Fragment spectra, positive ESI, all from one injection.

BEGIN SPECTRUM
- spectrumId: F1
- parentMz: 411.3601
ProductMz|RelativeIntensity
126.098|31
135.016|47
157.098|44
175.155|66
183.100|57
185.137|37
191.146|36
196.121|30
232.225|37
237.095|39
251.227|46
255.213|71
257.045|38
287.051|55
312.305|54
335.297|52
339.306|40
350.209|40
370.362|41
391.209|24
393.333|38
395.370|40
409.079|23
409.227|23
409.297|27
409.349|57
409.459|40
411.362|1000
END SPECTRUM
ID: Best ion formula, uncertain: C29H47O+. A better scan would help confirm this. RT 9.0 min.

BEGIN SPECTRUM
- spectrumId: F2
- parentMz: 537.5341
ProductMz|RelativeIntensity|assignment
87.044|50|C4H7O2+
105.065|24|
165.118|21|
175.133|22|
183.103|28|
197.115|35|
202.175|27|
230.219|30|
237.222|27|
254.234|23|
255.147|24|
262.194|22|
281.296|157|C18H37N2+
282.279|1000|C18H36NO+
283.281|155|
284.290|31|
299.064|25|
299.214|23|
299.306|285|C18H39N2O+
300.302|36|
319.206|24|
365.132|25|
537.539|575|C34H69N2O2+ (precursor)
END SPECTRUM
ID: [M+H]+ of C34H68N2O2; a weak lead is N-[2-(hexadecanoylamino)ethyl]hexadecanamide, CCCCCCCCCCCCCCCC(=O)NCCNC(=O)CCCCCCCCCCCCCCC or something close to it. Likely class: Fatty Acyls. RT 9.3 min.
Chance of each structure for C34H68N2O2 [M+H]+: N-[2-(hexadecanoylamino)ethyl]hexadecanamide, CCCCCCCCCCCCCCCC(=O)NCCNC(=O)CCCCCCCCCCCCCCC: 65% | something else: 35%

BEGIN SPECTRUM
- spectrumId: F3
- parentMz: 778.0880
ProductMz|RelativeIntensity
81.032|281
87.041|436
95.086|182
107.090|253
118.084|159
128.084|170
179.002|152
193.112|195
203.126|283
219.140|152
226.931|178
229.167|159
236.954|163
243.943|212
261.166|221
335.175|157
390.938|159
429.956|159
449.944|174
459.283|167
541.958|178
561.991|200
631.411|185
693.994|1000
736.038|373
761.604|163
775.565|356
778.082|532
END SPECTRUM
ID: Precursor loses C3H6 to 736.038. Low-mass fragments fit 95.086 C7H11+. RT 9.0 min.

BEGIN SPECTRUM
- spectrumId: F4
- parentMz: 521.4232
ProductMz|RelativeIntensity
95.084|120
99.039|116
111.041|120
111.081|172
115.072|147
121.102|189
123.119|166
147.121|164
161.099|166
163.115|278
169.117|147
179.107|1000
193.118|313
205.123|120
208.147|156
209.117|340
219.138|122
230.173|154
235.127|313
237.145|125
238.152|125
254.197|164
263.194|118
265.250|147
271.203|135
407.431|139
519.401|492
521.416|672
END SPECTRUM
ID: Low-mass fragments fit 121.102 C9H13+, 111.081 C7H11O+. RT 9.0 min.

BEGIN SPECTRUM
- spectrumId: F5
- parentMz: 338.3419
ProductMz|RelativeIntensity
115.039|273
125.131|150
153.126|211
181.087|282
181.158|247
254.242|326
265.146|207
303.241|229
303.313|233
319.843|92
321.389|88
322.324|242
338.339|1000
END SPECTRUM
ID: Best ion formula, uncertain: C22H44NO+. A better scan would help confirm this. RT 9.0 min.

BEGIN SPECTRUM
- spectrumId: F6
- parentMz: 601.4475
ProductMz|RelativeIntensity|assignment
93.067|56|
117.066|29|
124.087|34|
127.106|28|
167.105|32|
176.142|31|
182.123|33|
184.107|32|
203.177|30|
215.140|30|
243.164|35|
275.277|34|
295.216|31|
296.199|32|
301.175|47|
309.229|34|
317.171|371|
318.173|93|
319.183|117|
345.203|81|C21H29O4+
345.244|59|C22H33O3+
397.374|31|
411.359|1000|C29H47O+
412.367|228|
413.380|87|C29H49O+
414.384|37|
599.428|39|
601.446|771|C37H61O6+ (precursor)
END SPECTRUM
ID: Best ion formula, uncertain: C37H61O6+. A better scan would help confirm this. RT 9.2 min.

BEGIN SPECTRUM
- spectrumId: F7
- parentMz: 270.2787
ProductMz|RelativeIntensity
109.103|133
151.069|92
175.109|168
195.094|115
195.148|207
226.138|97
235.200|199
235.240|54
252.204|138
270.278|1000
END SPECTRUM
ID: Best ion formula, uncertain: C17H36NO+. A better scan would help confirm this. RT 9.0 min.

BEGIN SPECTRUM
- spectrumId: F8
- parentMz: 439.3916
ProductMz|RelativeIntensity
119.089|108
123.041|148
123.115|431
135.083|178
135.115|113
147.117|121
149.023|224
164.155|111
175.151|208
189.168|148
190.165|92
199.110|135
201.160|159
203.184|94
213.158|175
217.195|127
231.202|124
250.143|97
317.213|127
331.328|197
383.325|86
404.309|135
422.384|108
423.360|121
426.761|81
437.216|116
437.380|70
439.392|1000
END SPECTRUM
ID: Best ion formula, uncertain: C31H51O+. A better scan would help confirm this. Much of the strong signal is not assigned to this ion. RT 9.3 min.

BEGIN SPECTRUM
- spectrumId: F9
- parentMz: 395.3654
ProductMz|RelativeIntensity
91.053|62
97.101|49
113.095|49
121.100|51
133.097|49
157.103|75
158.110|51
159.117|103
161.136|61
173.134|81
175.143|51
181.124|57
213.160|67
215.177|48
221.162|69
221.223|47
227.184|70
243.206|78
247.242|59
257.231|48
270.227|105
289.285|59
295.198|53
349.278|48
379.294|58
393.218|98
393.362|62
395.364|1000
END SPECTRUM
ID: Best ion formula, uncertain: C29H47+. A better scan would help confirm this. RT 9.0 min.

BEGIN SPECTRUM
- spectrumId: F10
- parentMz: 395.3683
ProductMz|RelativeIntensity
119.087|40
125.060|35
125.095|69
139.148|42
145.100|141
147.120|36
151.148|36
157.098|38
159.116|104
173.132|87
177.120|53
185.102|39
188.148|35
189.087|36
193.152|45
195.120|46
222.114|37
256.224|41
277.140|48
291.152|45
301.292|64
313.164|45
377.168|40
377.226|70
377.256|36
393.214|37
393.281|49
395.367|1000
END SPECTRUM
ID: Best ion formula, uncertain: C29H47+. A better scan would help confirm this. RT 9.1 min.

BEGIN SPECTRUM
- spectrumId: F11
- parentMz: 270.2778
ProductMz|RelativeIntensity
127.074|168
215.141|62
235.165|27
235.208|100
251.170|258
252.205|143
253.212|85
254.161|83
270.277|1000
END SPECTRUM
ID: Ion formula C17H36NO+; adduct and structure open. A better scan would help confirm this. RT 9.2 min.

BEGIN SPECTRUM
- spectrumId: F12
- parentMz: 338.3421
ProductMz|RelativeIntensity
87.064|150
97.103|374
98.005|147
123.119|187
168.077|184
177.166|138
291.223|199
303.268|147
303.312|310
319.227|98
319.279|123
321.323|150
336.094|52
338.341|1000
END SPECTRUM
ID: Ion formula C22H44NO+; adduct and structure open. A better scan would help confirm this. RT 9.0 min.

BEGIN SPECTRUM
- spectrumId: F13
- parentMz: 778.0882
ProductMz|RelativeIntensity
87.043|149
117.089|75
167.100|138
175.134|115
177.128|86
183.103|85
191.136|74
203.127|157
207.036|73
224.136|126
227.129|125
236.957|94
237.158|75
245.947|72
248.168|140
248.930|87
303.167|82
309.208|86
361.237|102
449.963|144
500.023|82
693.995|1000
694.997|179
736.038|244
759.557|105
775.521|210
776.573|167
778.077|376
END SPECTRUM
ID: Precursor loses C3H6 to 736.038. Low-mass fragments fit 87.043 C4H7O2+. RT 9.1 min.

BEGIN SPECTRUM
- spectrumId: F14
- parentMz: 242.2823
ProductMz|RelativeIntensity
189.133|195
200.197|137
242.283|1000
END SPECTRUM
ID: Best ion formula, uncertain: C16H36N+. A better scan would help confirm this. RT 9.3 min.

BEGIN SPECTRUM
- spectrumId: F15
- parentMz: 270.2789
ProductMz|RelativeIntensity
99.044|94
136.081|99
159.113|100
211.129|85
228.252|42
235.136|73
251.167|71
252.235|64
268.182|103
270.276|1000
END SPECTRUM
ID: Best ion formula, uncertain: C17H36NO+. A better scan would help confirm this. RT 9.0 min.

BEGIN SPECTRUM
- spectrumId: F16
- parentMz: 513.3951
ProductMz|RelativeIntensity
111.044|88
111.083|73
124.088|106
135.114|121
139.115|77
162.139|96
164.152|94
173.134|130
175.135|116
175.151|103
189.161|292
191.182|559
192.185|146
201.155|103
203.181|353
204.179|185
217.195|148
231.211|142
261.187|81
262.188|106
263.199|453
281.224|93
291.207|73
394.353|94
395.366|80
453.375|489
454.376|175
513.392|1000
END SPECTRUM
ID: Best ion formula, uncertain: C33H53O4+. RT 9.0 min.

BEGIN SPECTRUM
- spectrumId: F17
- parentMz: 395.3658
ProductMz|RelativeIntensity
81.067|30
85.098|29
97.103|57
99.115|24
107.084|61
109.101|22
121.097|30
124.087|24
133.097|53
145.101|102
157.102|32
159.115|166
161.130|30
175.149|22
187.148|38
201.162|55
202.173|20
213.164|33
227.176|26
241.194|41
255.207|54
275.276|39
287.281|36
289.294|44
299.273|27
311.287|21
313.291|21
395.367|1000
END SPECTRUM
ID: Best ion formula, uncertain: C29H47+. RT 9.3 min.

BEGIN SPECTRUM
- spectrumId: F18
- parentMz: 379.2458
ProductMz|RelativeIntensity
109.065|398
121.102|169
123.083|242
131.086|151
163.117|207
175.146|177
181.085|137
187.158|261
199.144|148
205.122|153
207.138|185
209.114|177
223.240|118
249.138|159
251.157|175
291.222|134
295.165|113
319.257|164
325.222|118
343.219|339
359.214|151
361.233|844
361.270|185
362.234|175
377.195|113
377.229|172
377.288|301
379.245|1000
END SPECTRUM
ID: Best ion formula, uncertain: C22H35O5+. A better scan would help confirm this. RT 9.1 min.

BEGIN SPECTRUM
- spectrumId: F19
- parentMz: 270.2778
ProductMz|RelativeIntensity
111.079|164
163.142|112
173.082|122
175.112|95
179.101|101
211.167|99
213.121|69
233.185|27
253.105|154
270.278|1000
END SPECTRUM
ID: Best ion formula, uncertain: C17H36NO+. A better scan would help confirm this. RT 9.2 min.

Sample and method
Acquired on: maXis
Run type: blank
Project: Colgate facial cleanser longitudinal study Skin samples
